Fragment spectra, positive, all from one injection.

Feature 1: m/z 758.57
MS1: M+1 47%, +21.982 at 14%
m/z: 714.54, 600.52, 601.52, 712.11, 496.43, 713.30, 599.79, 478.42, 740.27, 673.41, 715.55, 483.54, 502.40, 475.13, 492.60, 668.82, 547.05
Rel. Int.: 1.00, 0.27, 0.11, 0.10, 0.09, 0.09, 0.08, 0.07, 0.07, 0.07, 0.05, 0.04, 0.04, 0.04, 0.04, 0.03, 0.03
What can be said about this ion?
Best ion formula, uncertain: C42H81NO8P+. The call may need more than this one scan. RT 32.8 min. Energy setting: 35.

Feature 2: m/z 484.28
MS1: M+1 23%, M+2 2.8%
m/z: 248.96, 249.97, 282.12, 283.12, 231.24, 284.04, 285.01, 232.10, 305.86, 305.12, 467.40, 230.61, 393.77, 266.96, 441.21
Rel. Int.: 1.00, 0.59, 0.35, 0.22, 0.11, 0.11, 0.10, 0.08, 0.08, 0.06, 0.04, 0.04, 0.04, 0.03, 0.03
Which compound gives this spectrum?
Best ion formula, uncertain: C22H38N5O7+. The call may need more than this one scan. RT 32.7 min. Energy setting: 35.

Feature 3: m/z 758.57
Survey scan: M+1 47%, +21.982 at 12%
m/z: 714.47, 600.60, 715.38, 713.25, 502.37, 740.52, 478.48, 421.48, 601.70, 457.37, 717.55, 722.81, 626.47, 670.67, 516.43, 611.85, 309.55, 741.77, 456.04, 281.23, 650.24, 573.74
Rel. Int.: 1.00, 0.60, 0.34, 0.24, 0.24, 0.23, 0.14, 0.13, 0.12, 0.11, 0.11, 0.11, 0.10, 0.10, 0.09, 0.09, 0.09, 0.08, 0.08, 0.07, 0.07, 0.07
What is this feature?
Best ion formula, uncertain: C42H81NO8P+. The call may need more than this one scan. RT 32.9 min. Energy setting: 35.

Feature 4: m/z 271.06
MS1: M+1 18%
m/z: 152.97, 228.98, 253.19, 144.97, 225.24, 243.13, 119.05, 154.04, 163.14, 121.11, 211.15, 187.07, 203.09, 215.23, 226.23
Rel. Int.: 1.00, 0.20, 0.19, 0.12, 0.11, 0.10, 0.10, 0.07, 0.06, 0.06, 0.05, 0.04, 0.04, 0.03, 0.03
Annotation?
Best ion formula, uncertain: C15H11O5+. The call may need more than this one scan. RT 32.5 min. Energy setting: 35.

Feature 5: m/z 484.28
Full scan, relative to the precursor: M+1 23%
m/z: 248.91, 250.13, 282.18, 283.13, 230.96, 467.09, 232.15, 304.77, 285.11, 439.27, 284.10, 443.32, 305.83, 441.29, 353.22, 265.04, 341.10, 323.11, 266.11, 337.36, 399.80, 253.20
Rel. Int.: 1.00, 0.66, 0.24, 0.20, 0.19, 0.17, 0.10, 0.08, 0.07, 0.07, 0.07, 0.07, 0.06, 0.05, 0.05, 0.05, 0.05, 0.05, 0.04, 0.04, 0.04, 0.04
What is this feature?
Best ion formula, uncertain: C22H38N5O7+. The call may need more than this one scan. RT 32.8 min. Energy setting: 35.

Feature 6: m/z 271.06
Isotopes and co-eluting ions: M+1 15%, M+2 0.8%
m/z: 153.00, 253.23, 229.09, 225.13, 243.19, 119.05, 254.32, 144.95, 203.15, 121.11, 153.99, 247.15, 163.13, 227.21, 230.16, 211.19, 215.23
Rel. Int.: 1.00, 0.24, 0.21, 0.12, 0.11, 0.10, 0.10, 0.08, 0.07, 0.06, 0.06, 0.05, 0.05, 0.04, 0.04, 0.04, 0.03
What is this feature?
Best ion formula, uncertain: C15H11O5+. The call may need more than this one scan. RT 32.5 min. Energy setting: 35.

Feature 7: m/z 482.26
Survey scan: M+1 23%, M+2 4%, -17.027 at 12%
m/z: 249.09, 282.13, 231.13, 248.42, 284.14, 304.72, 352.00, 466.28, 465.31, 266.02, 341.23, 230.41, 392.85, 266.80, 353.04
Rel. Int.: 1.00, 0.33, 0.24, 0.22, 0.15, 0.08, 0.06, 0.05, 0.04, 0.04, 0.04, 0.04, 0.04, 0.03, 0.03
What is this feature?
Best ion formula, uncertain: C21H40NO11+. The call may need more than this one scan. RT 32.8 min. Energy setting: 35.

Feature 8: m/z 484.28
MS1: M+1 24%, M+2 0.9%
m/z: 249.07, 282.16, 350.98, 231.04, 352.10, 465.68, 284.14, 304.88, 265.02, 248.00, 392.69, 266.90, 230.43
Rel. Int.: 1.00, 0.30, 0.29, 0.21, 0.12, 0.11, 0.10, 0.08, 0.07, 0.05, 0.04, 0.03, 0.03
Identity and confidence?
Best ion formula, uncertain: C22H38N5O7+. The call may need more than this one scan. RT 32.8 min. Energy setting: 35.

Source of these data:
Listed for the study as a whole: Medicago truncatula, blank sample
MS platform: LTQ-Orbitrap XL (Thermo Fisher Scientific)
This injection: tissue: shoot; organism: Medicago truncatula; treatment: Unlabeled; cultivar: Jemalong A17
Dataset: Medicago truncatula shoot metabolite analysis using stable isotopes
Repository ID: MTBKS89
